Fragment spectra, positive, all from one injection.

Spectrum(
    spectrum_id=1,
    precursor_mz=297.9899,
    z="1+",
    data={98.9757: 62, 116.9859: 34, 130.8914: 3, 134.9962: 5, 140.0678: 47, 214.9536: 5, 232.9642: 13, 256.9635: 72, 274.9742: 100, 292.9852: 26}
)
Likely inorganic or metal-containing ion. (p = 0.80). tR 367 s.

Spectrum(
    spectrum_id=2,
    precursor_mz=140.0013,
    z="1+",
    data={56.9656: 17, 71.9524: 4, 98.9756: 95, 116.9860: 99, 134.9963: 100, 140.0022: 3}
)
Likely inorganic or metal-containing ion. (p = 0.80). tR 402 s.

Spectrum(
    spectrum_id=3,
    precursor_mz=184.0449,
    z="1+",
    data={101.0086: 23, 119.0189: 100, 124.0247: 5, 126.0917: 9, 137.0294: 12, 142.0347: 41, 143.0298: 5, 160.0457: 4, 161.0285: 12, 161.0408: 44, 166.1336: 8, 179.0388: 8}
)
Neutral losses: C2H2O to 142.0347. tR 383 s.

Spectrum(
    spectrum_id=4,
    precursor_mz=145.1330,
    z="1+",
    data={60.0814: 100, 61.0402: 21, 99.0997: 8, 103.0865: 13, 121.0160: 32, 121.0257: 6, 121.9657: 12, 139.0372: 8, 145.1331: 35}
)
Tentatively 1,3-Dipropan-2-ylurea, CC(C)NC(=O)NC(C)C or a related isomer (C7H16N2O, [M+H]+). (p = 0.60). tR 378 s.
Candidates for C7H16N2O [M+H]+, with the chance of each: 1,3-Dipropan-2-ylurea, CC(C)NC(=O)NC(C)C (0.39); not listed (0.61)
Annotated peaks: m/z 145.1331 C7H17N2O+ (precursor); m/z 103.0865 C4H11N2O+ (loss of C3H6); m/z 60.0814 C3H10N+ (loss of C4H7NO)

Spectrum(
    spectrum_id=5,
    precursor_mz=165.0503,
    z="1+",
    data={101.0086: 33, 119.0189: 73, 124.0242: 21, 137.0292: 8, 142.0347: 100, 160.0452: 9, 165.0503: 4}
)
Likely magnesium adduct ion: MgC6H9N2O2+. (p = 0.94). tR 377 s.

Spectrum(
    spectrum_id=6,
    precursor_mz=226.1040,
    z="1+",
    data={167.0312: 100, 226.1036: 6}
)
Best ion formula, uncertain: C9H17NNaO4+. (p = 0.79). tR 412 s.
Annotated peaks: m/z 226.1036 C9H17NNaO4+ (precursor); m/z 167.0312 C6H8NaO4+ (loss of C3H9N)

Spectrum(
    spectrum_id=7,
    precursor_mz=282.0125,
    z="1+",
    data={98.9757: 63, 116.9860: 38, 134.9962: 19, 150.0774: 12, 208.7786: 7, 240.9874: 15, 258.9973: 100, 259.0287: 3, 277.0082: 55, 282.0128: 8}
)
Likely calcium adduct ion: CaC6H12NO9+. (p = 0.74). tR 383 s.

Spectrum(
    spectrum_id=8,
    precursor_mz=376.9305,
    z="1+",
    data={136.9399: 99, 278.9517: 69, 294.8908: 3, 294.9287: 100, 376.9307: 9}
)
Likely inorganic or metal-containing ion. (p = 0.80). tR 391 s.

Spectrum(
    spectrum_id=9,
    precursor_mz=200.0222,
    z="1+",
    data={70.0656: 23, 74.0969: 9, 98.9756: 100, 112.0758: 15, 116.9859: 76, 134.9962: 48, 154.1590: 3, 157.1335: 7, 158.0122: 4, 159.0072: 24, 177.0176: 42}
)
Likely inorganic or metal-containing ion. (p = 0.80). tR 366 s.

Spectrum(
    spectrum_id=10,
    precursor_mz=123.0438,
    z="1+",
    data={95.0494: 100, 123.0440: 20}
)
C7H7O2+; most likely C7H6O2 as [M+H]+. No structure assigned. (p = 0.83). tR 427 s.
Candidates for C7H6O2 [M+H]+, with the chance of each: 4-hydroxybenzaldehyde, O=Cc1ccc(O)cc1 (0.32); 2-Hydroxybenzaldehyde, O=Cc1ccccc1O (0.03); not listed (0.65)
Annotated peaks: m/z 123.0440 C7H7O2+ (precursor); m/z 95.0494 C6H7O+ (loss of CO)

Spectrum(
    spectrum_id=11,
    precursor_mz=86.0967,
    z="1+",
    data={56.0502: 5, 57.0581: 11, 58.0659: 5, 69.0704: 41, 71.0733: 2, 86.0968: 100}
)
C5H12N+; most likely C5H11N as [M+H]+. No structure assigned. (p = 0.82). tR 378 s.
Annotated peaks: m/z 86.0968 C5H12N+ (precursor); m/z 69.0704 C5H9+ (loss of NH3); m/z 58.0659 C3H8N+ (loss of C2H4); m/z 56.0502 C3H6N+ (loss of C2H6)

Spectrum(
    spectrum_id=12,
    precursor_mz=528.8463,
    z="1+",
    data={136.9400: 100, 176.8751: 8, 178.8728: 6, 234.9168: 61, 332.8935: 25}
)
Likely inorganic or metal-containing ion. (p = 0.80). tR 396 s.

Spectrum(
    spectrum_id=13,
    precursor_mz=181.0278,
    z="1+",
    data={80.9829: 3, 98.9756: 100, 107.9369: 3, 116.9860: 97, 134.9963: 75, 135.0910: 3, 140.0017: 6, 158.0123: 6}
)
Likely calcium adduct ion: CaC6H9N2O2+. (p = 0.89). tR 405 s.

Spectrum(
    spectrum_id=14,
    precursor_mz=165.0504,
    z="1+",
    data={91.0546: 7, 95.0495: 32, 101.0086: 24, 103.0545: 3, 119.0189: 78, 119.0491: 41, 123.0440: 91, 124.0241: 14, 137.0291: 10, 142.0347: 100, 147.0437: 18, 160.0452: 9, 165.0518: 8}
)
Likely magnesium adduct ion: MgC6H9N2O2+. (p = 0.69). tR 409 s.

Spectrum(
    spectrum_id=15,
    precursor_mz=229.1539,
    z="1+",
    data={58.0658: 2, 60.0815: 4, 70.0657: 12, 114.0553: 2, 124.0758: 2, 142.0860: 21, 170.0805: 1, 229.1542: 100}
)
Tentatively Tmap, CC(C(=O)N1CCCC1C(=O)[O-])[N+](C)(C)C or a related isomer (C11H21N2O3, [M]+). (p = 0.51). tR 382 s.
Candidates for C11H20N2O3 [M]+, with the chance of each: Tmap, CC(C(=O)N1CCCC1C(=O)[O-])[N+](C)(C)C (0.41); not listed (0.59)
Annotated peaks: m/z 229.1542 C11H21N2O3+ (precursor); m/z 170.0805 C8H12NO3+ (loss of C3H9N); m/z 142.0860 C7H12NO2+ (loss of C4H9NO); m/z 124.0758 C7H10NO+; m/z 114.0553 C5H8NO2+; m/z 70.0657 C4H8N+; m/z 60.0815 C3H10N+; m/z 58.0658 C3H8N+

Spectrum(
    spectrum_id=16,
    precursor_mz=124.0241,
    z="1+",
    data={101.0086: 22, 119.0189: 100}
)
Likely magnesium adduct ion: MgC4H6NO2+. (p = 0.91). tR 390 s.

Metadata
Species: Homo sapiens
Mass spectrometer: Q-Exactive HF
Time: after training
Treatment: after mindfulness training
Title: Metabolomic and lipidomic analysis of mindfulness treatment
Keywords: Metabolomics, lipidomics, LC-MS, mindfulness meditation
